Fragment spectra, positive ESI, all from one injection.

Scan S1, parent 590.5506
strong (>30%): 264.2682 [C18H34N+]
medium (5-30%): 98.1028 109.0993 221.1901 [C15H25O+] 252.2137 252.2711 267.0020 283.2816 290.2847 [C20H36N+] 305.2433 308.2755 554.5318 572.5409 [C38H70NO2+ (loss of H2O)] 574.5434 587.5368 588.3896 588.5309 588.6279
Identity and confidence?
Probably Cer 38:3;O2, C38H71NO3, as [M+H]+. RT = 10.0 min

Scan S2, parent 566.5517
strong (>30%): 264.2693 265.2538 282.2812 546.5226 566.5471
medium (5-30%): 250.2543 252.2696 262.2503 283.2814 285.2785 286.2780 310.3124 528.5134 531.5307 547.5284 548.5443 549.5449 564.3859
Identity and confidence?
The ion is C36H72NO3+. RT = 10.0 min

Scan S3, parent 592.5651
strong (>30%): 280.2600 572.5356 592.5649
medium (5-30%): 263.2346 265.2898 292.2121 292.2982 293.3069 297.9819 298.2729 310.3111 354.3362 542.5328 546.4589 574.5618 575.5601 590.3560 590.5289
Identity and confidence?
Tentative composition C38H74NO3+. RT = 10.1 min

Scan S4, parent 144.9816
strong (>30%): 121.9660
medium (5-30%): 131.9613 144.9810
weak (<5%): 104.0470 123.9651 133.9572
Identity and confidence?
Reads as inorganic or metal-containing ion. RT = 10.1 min

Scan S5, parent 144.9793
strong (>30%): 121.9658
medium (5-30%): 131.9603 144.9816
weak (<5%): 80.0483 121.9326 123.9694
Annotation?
Reads as inorganic or metal-containing ion. A better scan would help confirm this. RT = 10.1 min

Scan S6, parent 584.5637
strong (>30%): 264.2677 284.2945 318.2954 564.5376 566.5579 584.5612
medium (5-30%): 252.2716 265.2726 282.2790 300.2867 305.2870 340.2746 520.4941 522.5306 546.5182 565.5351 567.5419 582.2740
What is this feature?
Tentative composition C36H74NO4+. A better scan would help confirm this. RT = 10.1 min

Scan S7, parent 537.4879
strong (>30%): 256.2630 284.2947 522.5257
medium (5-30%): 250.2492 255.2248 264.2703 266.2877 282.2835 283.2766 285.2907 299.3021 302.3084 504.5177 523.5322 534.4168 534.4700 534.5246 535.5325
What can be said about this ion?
The ion is C34H65O4+. A better scan would help confirm this. Some main peaks are unassigned, so the spectrum may be mixed. RT = 10.2 min

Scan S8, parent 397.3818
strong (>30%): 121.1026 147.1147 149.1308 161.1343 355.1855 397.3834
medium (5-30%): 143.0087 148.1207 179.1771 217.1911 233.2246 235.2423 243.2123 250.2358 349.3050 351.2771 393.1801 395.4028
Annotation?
The ion is C29H49+. A better scan would help confirm this. RT = 10.2 min

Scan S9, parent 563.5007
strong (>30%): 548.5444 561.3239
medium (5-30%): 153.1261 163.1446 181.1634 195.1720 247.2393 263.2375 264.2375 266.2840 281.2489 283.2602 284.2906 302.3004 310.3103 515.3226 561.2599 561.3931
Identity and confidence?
The ion is C36H67O4+. A better scan would help confirm this. Some main peaks are unassigned, so the spectrum may be mixed. RT = 10.3 min

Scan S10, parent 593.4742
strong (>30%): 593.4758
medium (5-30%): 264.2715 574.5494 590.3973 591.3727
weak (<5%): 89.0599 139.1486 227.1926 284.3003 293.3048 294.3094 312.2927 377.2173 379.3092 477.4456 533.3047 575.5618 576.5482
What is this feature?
Tentative composition C36H65O6+. A better scan would help confirm this. RT = 10.3 min

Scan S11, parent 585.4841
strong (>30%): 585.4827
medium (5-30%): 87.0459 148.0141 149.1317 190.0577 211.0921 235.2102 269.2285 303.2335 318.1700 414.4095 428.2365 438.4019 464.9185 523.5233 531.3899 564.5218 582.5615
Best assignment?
The ion is C36H66NaO4+. This ion alone may not settle the call. RT = 10.3 min

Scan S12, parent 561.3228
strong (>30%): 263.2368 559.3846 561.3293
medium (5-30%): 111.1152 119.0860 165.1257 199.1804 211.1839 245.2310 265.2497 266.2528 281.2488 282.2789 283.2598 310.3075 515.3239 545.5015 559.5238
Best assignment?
Fragments with one fitting formula: 119.0860 C9H11+. RT = 10.3 min

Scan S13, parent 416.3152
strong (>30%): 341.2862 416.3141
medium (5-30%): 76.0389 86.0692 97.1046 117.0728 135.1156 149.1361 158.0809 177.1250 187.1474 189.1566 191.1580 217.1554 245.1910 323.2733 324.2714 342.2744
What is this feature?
The ion is C26H42NO3+. RT = 10.4 min

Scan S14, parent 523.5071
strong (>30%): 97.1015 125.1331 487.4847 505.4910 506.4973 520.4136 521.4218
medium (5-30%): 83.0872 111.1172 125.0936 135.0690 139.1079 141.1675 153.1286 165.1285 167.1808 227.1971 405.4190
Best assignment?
Tentative composition C34H67O3+. RT = 10.4 min

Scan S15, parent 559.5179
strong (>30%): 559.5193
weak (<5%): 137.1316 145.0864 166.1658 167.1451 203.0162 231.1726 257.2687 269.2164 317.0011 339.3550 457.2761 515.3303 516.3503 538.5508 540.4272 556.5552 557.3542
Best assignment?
Fragments with one fitting formula: 137.1316 C10H17+. RT = 10.5 min

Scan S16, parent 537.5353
strong (>30%): 282.2792 [C18H36NO+] 537.5350 [C34H69N2O2+ (precursor)]
medium (5-30%): 281.2941 [C18H37N2+] 283.2814 299.3057 [C18H39N2O+]
weak (<5%): 284.2816 300.3091
Best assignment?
[M+H]+ of C34H68N2O2; a weak lead is N-[2-(hexadecanoylamino)ethyl]hexadecanamide, CCCCCCCCCCCCCCCC(=O)NCCNC(=O)CCCCCCCCCCCCCCC or something close to it. Likely class: Fatty Acyls. RT = 10.5 min.
Possible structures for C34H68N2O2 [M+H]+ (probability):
- N-[2-(hexadecanoylamino)ethyl]hexadecanamide, CCCCCCCCCCCCCCCC(=O)NCCNC(=O)CCCCCCCCCCCCCCC 68%
- not listed 32%

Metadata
Sample origin: Homo sapiens
Acquired on: maXis
Preparation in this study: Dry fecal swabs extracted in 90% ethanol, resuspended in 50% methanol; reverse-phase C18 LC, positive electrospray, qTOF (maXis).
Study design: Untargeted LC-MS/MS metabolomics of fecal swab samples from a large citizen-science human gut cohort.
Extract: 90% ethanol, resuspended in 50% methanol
Material: feces
Clinical group: unhealthy (not otherwise specified)
Project: AmericanGut3K dataset
Repository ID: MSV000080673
